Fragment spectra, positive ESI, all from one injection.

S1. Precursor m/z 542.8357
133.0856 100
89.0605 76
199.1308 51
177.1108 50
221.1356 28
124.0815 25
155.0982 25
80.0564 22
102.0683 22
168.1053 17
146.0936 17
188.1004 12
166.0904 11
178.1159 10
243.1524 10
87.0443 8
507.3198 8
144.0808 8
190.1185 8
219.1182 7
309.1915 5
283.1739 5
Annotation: Small ions: 144.0808 C10H10N+, 89.0605 C4H9O2+, 87.0443 C4H7O2+. Commonly read as 89.0605 (polyethylene glycol unit), though other structures fit. No confident formula. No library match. It comes off at 4.2 min.

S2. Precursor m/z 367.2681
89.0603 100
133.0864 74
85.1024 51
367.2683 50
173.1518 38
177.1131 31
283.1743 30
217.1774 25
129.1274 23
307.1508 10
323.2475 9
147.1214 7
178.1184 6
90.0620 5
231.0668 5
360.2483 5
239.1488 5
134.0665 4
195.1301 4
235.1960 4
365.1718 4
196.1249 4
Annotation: Ion C18H39O7+, likely [M+H]+ of C18H38O7; structure open. A better scan would help confirm this. It comes off at 4.5 min.
Candidates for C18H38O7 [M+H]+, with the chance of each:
  0.15 CCCCCCOCCOCCOCCOCCOCCOCCO
  0.07 CCC(CC)COCCOCCOCCOCCOCCOCCO
  0.05 CCC(C)CCOCCOCCOCCOCCOCCOCCO
  0.03 OCCCCCCCCOCCOCCOCCOCCOCCO
  0.03 CC(C)(C)CCOCCOCCOCCOCCOCCOCCO
  0.67 not listed
Assigned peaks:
  89.0603 C4H9O2+
  129.1274 C8H17O+
  239.1488 C10H23O6+
  283.1743 C12H27O7+ (C6H12 lost)
  367.2683 C18H39O7+ (precursor)

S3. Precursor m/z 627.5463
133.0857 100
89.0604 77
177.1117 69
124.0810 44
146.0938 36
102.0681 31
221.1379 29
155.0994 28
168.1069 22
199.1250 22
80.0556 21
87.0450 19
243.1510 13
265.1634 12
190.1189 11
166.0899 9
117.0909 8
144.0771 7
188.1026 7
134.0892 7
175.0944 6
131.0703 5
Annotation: Small ions: 131.0703 C6H11O3+, 89.0604 C4H9O2+. Commonly read as 89.0604 (polyethylene glycol unit), though other structures fit. No confident formula. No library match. It comes off at 4.5 min.

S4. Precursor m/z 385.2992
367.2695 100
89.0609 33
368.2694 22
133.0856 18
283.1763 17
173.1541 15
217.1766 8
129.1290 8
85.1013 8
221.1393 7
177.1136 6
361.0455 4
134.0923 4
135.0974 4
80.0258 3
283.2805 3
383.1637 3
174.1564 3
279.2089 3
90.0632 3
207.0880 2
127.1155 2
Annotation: Small ions: 173.1541 C10H21O2+, 85.1013 C6H13+. No confident formula. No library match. It comes off at 4.5 min.

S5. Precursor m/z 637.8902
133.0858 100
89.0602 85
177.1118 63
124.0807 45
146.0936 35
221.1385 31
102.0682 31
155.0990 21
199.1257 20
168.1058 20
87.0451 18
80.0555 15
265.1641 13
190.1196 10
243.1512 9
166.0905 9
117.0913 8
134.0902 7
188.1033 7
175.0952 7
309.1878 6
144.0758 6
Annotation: Small ions: 144.0758 C5H10N3O2+, 117.0913 C6H13O2+, 89.0602 C4H9O2+. Commonly read as 89.0602 (polyethylene glycol unit), though other structures fit. No confident formula. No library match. It comes off at 4.5 min.

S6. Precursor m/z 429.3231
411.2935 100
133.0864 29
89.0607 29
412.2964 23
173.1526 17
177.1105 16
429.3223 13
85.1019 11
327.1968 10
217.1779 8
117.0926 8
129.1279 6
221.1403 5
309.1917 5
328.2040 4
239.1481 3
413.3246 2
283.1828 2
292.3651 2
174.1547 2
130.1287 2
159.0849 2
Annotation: Small ions: 129.1279 C8H17O+, 85.1019 C6H13+. No confident formula. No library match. It comes off at 4.6 min.

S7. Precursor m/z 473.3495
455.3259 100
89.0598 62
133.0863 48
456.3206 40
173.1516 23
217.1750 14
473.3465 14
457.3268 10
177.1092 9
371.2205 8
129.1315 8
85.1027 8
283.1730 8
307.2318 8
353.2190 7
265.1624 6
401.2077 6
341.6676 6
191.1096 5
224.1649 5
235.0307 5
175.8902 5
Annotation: Neutral losses: NH3 to 456.3206. Small ions: 89.0598 C4H9O2+. Commonly read as 89.0598 (polyethylene glycol unit), though other structures fit. No confident formula. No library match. It comes off at 4.6 min.

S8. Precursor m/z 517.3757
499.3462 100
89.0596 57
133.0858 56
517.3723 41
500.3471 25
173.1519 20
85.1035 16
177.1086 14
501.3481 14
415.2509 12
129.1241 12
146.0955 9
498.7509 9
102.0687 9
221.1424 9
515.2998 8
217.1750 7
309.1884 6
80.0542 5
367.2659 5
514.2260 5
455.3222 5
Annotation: Small ions: 146.0955 C10H12N+, 89.0596 C4H9O2+. Commonly read as 89.0596 (polyethylene glycol unit), though other structures fit. No confident formula. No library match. It comes off at 4.6 min.

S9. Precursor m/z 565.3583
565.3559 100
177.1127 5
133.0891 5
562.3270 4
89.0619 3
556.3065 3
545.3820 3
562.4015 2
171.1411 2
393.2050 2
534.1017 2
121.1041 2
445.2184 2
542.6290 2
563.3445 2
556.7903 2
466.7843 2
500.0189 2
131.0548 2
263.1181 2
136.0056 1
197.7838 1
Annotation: Tentative composition C26H54NaO11+. Another ion of the same compound would help confirm this. It comes off at 4.7 min.

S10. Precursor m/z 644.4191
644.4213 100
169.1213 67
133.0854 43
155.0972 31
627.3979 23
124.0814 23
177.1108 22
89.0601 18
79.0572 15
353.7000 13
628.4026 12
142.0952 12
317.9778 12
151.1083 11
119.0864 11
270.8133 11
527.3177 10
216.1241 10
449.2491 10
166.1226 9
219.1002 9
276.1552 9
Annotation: Small ions: 166.1226 C10H16NO+, 89.0601 C4H9O2+. Commonly read as 89.0601 (polyethylene glycol unit), though other structures fit. No confident formula. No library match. It comes off at 4.8 min.

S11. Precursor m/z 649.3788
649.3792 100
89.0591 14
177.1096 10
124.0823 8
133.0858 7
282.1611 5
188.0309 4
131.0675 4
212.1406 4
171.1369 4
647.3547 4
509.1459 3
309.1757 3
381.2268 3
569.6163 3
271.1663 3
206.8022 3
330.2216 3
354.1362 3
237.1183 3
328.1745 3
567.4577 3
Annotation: Small ions: 89.0591 C4H9O2+. Commonly read as 89.0591 (polyethylene glycol unit), though other structures fit. No confident formula. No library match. It comes off at 4.8 min.

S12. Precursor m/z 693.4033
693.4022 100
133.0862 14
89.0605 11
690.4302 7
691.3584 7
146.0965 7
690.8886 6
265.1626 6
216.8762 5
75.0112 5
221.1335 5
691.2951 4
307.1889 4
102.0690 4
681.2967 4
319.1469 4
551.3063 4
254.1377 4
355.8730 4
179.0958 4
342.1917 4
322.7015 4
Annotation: Small ions: 146.0965 C10H12N+, 89.0605 C4H9O2+. Commonly read as 89.0605 (polyethylene glycol unit), though other structures fit. No confident formula. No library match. It comes off at 4.8 min.

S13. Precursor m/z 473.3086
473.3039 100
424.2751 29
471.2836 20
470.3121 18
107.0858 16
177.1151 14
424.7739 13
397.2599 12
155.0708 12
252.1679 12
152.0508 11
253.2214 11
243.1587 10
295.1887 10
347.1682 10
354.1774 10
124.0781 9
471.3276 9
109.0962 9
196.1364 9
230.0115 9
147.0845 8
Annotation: Small ions: 155.0708 C8H11O3+, 107.0858 C8H11+. No confident formula. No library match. It comes off at 6.0 min.

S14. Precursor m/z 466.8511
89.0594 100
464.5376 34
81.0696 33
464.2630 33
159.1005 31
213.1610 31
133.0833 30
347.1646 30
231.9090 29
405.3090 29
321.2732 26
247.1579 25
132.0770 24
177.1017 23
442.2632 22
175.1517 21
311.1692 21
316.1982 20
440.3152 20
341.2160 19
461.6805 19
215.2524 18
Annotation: Small ions: 89.0594 C4H9O2+, 81.0696 C6H9+. Commonly read as 89.0594 (polyethylene glycol unit), though other structures fit. No confident formula. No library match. It comes off at 8.3 min.

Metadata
Source: Homo sapiens
Instrument: maXis
Preparation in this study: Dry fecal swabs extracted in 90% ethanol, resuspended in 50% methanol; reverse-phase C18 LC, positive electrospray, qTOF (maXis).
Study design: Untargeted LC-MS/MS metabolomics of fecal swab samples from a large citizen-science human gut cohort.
Clinical group: unhealthy (not otherwise specified)
Material: feces
Extract: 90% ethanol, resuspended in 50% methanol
Dataset: AmericanGut3K dataset
